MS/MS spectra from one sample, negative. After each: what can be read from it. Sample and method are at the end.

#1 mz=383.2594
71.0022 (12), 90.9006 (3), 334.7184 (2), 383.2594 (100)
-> Best ion formula, uncertain: C25H35O3-. It comes off at 607 s. Collision energy 21.5.

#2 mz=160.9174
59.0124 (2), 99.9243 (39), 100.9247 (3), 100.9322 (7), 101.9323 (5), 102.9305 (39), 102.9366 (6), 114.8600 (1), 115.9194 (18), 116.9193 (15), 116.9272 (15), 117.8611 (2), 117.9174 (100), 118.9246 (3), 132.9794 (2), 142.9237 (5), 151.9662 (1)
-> Likely inorganic or metal-containing ion. The spectrum may be mixed. It comes off at 607 s. Collision energy 21.5.

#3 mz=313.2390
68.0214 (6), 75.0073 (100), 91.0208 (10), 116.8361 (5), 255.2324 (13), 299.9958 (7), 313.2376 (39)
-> Likely formula C18H34O4 ([M-H]-, ion C18H33O4-). It comes off at 607 s. Collision energy 21.5.

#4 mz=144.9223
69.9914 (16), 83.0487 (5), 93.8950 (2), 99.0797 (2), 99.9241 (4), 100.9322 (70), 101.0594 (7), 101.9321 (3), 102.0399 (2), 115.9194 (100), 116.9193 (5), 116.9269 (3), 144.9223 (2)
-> Likely inorganic or metal-containing ion. It comes off at 607 s. Collision energy 21.5.

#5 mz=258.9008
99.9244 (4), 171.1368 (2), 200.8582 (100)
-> Likely inorganic or metal-containing ion. This scan alone may not settle the call. It comes off at 607 s. Collision energy 21.5.

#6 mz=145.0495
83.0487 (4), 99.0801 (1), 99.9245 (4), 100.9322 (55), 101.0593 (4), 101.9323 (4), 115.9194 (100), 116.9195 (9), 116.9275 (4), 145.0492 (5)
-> Likely inorganic or metal-containing ion. The spectrum may be mixed. It comes off at 608 s. Collision energy 21.5.

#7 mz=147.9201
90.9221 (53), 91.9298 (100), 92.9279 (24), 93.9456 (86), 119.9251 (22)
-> Likely inorganic or metal-containing ion. It comes off at 608 s. Collision energy 21.5.

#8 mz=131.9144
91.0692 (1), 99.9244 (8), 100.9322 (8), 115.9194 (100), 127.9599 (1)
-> Likely inorganic or metal-containing ion. This scan alone may not settle the call. It comes off at 608 s. Collision energy 21.5.

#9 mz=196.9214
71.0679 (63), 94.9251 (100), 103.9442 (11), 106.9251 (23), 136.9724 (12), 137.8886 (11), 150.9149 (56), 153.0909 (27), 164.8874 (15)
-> Likely inorganic or metal-containing ion. It comes off at 608 s. Collision energy 21.5.

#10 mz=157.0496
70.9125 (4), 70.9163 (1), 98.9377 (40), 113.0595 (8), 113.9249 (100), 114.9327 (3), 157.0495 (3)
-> Likely inorganic or metal-containing ion. The spectrum may be mixed. It comes off at 608 s. Collision energy 21.5.

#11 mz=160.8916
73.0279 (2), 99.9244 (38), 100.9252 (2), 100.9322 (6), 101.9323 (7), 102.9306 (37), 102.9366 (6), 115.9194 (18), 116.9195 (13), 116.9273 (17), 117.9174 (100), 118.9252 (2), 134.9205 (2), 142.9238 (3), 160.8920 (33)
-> Likely inorganic or metal-containing ion. The spectrum may be mixed. It comes off at 608 s. Collision energy 21.5.

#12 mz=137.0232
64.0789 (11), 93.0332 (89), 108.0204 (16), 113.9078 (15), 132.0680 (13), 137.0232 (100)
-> Likely inorganic or metal-containing ion. This scan alone may not settle the call. It comes off at 609 s. Collision energy 21.5.

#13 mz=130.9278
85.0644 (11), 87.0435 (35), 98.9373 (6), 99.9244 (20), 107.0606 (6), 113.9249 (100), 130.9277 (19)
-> Likely inorganic or metal-containing ion. It comes off at 609 s. Collision energy 21.5.

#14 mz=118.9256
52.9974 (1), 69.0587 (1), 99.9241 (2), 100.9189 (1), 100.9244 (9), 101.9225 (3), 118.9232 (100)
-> Likely inorganic or metal-containing ion. The spectrum may be mixed. It comes off at 609 s. Collision energy 21.5.

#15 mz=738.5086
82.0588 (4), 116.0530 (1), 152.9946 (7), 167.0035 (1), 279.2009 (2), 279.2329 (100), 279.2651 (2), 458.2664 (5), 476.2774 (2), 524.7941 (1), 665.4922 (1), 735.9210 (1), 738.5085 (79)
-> Likely formula C41H74NO8P ([M-H]-, ion C41H73NO8P-). Likely class: Glycerophospholipids. It comes off at 610 s. Collision energy 21.5.
Peaks:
- m/z 279.2329 C18H31O2-
- m/z 458.2664 C23H41NO6P-
- m/z 738.5085 precursor
Ranked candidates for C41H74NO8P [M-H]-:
- LNAPE 18:2/N-18:2, CCCCCC=CCC=CCCCCCCCC(=O)NCCOP(=O)(O)OCC(O)COC(=O)CCCCCCCC=CCC=CCCCCC, p=30%
- other, p=70%

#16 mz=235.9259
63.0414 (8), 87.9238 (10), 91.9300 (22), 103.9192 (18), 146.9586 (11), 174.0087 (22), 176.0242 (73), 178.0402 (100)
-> Likely inorganic or metal-containing ion. This scan alone may not settle the call. It comes off at 610 s. Collision energy 21.5.

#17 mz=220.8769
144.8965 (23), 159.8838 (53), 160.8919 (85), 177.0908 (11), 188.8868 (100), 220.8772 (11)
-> Likely inorganic or metal-containing ion. It comes off at 610 s. Collision energy 21.5.

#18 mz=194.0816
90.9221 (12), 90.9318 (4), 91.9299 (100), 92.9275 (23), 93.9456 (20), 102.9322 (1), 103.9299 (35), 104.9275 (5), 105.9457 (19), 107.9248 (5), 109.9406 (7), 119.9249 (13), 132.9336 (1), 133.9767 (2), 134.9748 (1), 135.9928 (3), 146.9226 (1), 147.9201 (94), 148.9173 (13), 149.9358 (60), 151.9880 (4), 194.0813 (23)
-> Likely inorganic or metal-containing ion. The spectrum may be mixed. It comes off at 610 s. Collision energy 21.5.

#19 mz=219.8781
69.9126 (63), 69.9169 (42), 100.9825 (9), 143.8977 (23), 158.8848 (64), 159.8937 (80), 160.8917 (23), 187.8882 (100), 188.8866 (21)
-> Likely inorganic or metal-containing ion. It comes off at 610 s. Collision energy 21.5.

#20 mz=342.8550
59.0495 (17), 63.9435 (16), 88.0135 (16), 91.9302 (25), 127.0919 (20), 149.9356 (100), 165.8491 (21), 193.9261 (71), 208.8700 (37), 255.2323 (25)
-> Likely inorganic or metal-containing ion. This scan alone may not settle the call. It comes off at 610 s. Collision energy 21.5.

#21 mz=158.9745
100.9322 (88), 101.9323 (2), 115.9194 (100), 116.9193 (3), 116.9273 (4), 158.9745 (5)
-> Likely inorganic or metal-containing ion. It comes off at 611 s. Collision energy 21.5.

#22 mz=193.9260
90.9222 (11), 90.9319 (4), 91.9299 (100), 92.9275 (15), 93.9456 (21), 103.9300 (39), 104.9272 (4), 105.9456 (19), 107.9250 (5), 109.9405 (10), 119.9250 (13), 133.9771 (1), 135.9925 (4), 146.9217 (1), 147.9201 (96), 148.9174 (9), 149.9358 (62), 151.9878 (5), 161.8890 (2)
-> Likely inorganic or metal-containing ion. It comes off at 611 s. Collision energy 21.5.

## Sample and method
Species: Solanum lycopersicum
Acquired on: Thermo Q Exactive Plus Orbitrap
Extract: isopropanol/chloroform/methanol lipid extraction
Treatment: hypoxia (48 h waterlogging)
Method: C30 reversed phase, negative mode
Strain: Moneymaker
Material: roots
Sample: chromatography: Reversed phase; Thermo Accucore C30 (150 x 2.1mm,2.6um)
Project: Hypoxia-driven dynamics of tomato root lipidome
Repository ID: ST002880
